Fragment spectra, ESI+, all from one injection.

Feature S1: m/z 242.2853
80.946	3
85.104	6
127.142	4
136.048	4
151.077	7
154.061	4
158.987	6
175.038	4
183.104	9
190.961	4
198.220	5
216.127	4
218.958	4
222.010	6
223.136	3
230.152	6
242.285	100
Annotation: Best ion formula, uncertain: C16H36N+. This scan alone may not settle the call. Retention time: 5.9 min.

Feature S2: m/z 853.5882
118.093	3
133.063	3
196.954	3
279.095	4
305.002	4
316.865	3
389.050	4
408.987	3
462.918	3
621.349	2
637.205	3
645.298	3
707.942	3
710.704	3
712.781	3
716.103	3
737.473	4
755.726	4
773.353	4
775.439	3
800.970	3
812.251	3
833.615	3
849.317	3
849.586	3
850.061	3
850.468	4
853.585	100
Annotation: The ion is C42H86NaO15+. This ion alone may not settle the call. Retention time: 5.9 min.

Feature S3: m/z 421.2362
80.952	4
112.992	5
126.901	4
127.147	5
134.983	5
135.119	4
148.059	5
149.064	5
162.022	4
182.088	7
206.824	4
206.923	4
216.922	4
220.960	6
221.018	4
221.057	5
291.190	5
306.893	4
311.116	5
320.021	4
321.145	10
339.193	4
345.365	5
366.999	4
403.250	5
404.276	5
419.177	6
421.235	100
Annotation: The ion is C18H39NaO7P+. This scan alone may not settle the call. Retention time: 6.0 min.

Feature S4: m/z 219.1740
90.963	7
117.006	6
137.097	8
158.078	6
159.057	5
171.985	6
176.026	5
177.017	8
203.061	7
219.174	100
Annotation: Best ion formula, uncertain: C15H23O+. This scan alone may not settle the call. Retention time: 6.0 min.

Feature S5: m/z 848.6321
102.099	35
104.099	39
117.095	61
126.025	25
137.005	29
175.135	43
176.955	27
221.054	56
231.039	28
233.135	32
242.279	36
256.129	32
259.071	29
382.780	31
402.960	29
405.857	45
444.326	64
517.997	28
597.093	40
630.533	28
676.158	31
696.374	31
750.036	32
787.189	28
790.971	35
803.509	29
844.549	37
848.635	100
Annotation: Best ion formula, uncertain: C42H90NO15+. This ion alone may not settle the call. Much of the strong signal is not assigned to this ion. Retention time: 6.0 min.

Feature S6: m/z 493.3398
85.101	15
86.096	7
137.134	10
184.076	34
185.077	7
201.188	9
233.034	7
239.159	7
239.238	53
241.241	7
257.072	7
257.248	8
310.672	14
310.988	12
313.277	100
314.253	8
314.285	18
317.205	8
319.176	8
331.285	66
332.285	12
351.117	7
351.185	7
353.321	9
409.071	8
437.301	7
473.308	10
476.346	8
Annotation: Neutral losses: C6H10O5 to 331.285, C6H12O6 to 313.277. By mass alone: 86.096 C5H12N+, 85.101 C6H13+. Retention time: 6.0 min.

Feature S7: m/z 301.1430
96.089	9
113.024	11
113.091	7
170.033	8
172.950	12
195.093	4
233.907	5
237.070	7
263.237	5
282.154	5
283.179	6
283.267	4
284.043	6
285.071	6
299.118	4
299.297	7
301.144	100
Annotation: Best ion formula, uncertain: C16H22NaO4+. This scan alone may not settle the call. Retention time: 6.1 min.

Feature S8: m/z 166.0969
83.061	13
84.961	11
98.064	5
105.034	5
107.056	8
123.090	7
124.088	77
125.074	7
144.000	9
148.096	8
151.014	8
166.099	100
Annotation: By mass alone: 83.061 C4H7N2+. Candidate ion formulas, none certain: C8H12N3O+ (40% of fragment height). Retention time: 6.1 min.

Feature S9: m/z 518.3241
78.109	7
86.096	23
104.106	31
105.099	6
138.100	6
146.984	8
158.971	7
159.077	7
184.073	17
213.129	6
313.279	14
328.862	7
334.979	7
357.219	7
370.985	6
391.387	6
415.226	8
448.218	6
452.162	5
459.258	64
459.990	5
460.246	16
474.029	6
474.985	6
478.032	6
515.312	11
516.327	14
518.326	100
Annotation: Best ion formula, uncertain: C24H50NNaO7P+. Retention time: 6.2 min.

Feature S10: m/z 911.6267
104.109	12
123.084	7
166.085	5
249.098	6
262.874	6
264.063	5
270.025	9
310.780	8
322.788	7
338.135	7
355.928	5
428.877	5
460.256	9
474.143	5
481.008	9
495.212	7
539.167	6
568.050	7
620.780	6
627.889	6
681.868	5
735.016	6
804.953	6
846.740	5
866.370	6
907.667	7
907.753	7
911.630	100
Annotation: The ion is C45H92NaO16+. This ion alone may not settle the call. Retention time: 6.2 min.

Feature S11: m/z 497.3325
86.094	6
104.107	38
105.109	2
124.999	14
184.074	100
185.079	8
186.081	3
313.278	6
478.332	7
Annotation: Best ion formula, uncertain: C23H50N2O7P+. This ion alone may not settle the call. (p = 0.53). Retention time: 6.2 min.
Annotated peaks: m/z 104.107 C5H14NO+

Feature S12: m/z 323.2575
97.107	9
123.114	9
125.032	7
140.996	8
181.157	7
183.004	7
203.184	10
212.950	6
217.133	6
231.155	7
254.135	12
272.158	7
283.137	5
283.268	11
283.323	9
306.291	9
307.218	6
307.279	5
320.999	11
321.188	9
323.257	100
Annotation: Best ion formula, uncertain: C20H35O3+. This scan alone may not settle the call. Retention time: 6.4 min.

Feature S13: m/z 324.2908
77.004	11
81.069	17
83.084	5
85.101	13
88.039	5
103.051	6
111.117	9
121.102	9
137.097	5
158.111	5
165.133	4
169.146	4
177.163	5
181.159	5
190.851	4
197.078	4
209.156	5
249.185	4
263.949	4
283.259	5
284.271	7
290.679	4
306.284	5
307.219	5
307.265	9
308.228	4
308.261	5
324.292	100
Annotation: [M+H]+ of C20H37NO2; a weak lead is cyanomethyl octadecanoate, CCCCCCCCCCCCCCCCCC(=O)OCC#N or something close to it. Retention time: 6.4 min.

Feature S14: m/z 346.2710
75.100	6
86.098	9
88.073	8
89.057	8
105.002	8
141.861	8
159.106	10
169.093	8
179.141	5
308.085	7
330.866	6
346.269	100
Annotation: The ion is C20H37NNaO2+. This ion alone may not settle the call. Retention time: 6.4 min.

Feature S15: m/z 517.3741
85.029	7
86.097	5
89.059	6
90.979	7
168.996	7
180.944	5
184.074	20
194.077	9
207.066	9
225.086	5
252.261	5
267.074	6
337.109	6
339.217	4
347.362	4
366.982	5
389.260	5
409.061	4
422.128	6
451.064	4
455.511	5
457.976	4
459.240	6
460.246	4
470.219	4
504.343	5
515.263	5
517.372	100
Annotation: By mass alone: 89.059 C4H9O2+, 86.097 C5H12N+, 85.029 C4H5O2+. Retention time: 6.4 min.

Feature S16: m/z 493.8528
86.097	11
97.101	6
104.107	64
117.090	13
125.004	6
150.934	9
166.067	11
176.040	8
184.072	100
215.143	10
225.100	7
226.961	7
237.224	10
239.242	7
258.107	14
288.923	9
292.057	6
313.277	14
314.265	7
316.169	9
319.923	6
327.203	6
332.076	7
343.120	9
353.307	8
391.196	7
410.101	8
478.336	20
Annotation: By mass alone: 104.107 C5H14NO+, 97.101 C7H13+, 86.097 C5H12N+. Retention time: 6.4 min.

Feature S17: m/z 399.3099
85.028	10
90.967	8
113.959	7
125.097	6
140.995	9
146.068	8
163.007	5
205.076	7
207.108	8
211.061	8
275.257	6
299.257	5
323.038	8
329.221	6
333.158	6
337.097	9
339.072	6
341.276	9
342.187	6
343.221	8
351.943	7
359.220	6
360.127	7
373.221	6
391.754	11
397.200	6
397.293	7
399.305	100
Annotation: Best ion formula, uncertain: C21H44NaO5+. This ion alone may not settle the call. Retention time: 6.5 min.

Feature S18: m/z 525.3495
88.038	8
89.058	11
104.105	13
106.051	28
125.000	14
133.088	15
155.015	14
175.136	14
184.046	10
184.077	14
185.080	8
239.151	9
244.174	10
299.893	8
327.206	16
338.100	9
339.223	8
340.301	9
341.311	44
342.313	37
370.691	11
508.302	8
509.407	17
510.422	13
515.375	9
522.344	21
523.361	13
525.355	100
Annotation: By mass alone: 106.051 C3H8NO3+, 88.038 C3H6NO2+. Retention time: 6.7 min.

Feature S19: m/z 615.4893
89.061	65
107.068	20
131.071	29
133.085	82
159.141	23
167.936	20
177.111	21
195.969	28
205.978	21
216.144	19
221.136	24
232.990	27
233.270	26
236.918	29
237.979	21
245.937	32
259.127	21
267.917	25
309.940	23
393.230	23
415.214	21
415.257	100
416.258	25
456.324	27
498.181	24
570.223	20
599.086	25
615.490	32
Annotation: By mass alone: 89.061 C4H9O2+. Retention time: 6.7 min.

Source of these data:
Source: Homo sapiens
Mass spectrometer: impact
Run details: extract: ethanol-water (9:1); material: feces; clinical group: healthy; time: day 0; method: C18 reverse phase, ESI positive, Maxis Impact HD
Title: Malawi Legume Study
Tags: Stool, metabolomics
